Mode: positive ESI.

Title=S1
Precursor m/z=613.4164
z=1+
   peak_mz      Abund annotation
   114.091         67 C6H12NO+
   209.164         10 C12H21N2O+
   227.175         14 C12H23N2O2+
   228.159         78 C12H22NO3+
   245.185         14 C12H25N2O3+
   322.247         13 C18H32N3O2+
   340.257         20 C18H34N3O3+
   341.242        100 C18H33N2O4+
   342.245          6
   358.269         24 C18H36N3O4+
   453.341         14
   454.326         76 C24H44N3O5+
   455.329          7
   471.353         10 C24H47N4O5+
-> Likely formula C31H56N4O8 ([M+H]+, ion C31H57N4O8+). Confidence 0.90. Observed at 5.1 min.

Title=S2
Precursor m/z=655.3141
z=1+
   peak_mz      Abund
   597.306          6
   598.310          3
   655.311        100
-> Tentatively COC(=O)COCCOCCOCCOCCOCCOCCOCCOCCOCCOCCOCCOCC(=O)O (C27H52O16, [M+Na]+). Class: Carboxylic acids and derivatives. Another ion of the same compound would help confirm this. Confidence 0.65. Observed at 4.8 min.

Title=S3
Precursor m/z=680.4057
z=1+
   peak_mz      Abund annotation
    59.049          5   C3H7O+
    87.043          7  C4H7O2+
    89.059         28  C4H9O2+
   117.054        100  C5H9O3+
   133.085         30 C6H13O3+
   161.080         10 C7H13O4+
   177.111          5 C8H17O4+
-> Tentatively COC(=O)COCCOCCOCCOCCOCCOCCOCCOCCOCCOCCOCCOCCOCCO (C29H58O16, [M+NH4]+). Class: Carboxylic acids and derivatives. Confidence 0.69. Observed at 4.9 min.
Ranked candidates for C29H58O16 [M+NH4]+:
COC(=O)COCCOCCOCCOCCOCCOCCOCCOCCOCCOCCOCCOCCOCCO: 0.69
O=C(O)CCOCCOCCOCCOCCOCCOCCOCCOCCOCCOCCOCCOCCOCCO: 0.03
something else: 0.28

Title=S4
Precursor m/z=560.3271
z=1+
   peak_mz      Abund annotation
   117.054        100  C5H9O3+
   161.080         15 C7H13O4+
   211.839          4
   236.884          4
   289.799          4
   443.067          4
   473.789          5
-> Likely formula C24H46O13 ([M+NH4]+, ion C24H50NO13+). A better scan would help confirm this. Confidence 0.92. Observed at 5.1 min.
Ranked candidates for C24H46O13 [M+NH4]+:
CCOC(=O)CCOCCOCCOCCOCCOCCOCCOCCOCCOCC(=O)OC: 0.09
COC(=O)CCCOCCOCCOCCOCCOCCOCCOCCOCCOCC(=O)OC (in silico): 0.04
COC(=O)COCCOCCOCCOCCOCCOCCOCCOCCOCCOCC(C)=O (in silico): 0.03
something else: 0.84

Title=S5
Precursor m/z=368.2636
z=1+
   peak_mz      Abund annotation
   114.091        100
   129.090          5 C7H13O2+
   146.117         21
   241.190          8
   242.174         12
-> Tentative composition C17H38NO7+. A better scan would help confirm this. Confidence 0.86. Observed at 5.1 min.

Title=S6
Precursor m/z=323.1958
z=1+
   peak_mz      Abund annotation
    83.085          6   C6H11+
   126.091         89 C7H12NO+
   166.086         39 C9H12NO2+
   198.112         11 C10H16NO3+
   291.169        100 C16H23N2O3+ (CH4O lost)
   323.197         12 C17H27N2O4+ (precursor)
-> Likely formula C17H26N2O4 ([M+H]+, ion C17H27N2O4+). Confidence 0.74. Observed at 5.1 min.

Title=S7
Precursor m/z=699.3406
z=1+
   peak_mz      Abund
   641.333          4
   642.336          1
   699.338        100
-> Tentatively COC(=O)COCCOCCOCCOCCOCCOCCOCCOCCOCCOCCOCCOCCOCC(=O)O (C29H56O17, [M+Na]+). Class: Carboxylic acids and derivatives. Another ion of the same compound would help confirm this. Confidence 0.57. Observed at 4.9 min.

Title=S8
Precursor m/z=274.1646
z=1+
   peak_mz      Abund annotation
    96.080         23  C6H10N+
   101.059         14  C5H9O2+
   114.054         14 C5H8NO2+
   114.091         40 C6H12NO+
   129.054         40  C6H9O3+
   129.090         27 C7H13O2+
   146.117         17 C7H16NO2+
   182.117         22 C10H16NO2+ (C3H8O3 lost)
   192.101         11 C11H14NO2+ (C2H10O3 lost)
   210.112        100 C11H16NO3+ (C2H8O2 lost)
   211.115          8
   228.122         59 C11H18NO4+ (C2H6O lost)
   242.138         63 C12H20NO4+ (CH4O lost)
   243.141          6
-> [M+H]+ of C13H23NO5; a weak lead is 6-[(6-methoxy-6-oxohexyl)amino]-6-oxohexanoic acid, COC(=O)CCCCCNC(=O)CCCCC(=O)O or something close to it. Class: Fatty Acyls. Confidence 0.52. Observed at 4.9 min.
Ranked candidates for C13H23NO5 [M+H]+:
COC(=O)CCCCCNC(=O)CCCC(=O)OC (in silico): 0.11
6-[(6-methoxy-6-oxohexyl)amino]-6-oxohexanoic acid, COC(=O)CCCCCNC(=O)CCCCC(=O)O: 0.04
something else: 0.85

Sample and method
Source given for the study: environmental samples
Instrument: LTQ Orbitrap Elite
Sample: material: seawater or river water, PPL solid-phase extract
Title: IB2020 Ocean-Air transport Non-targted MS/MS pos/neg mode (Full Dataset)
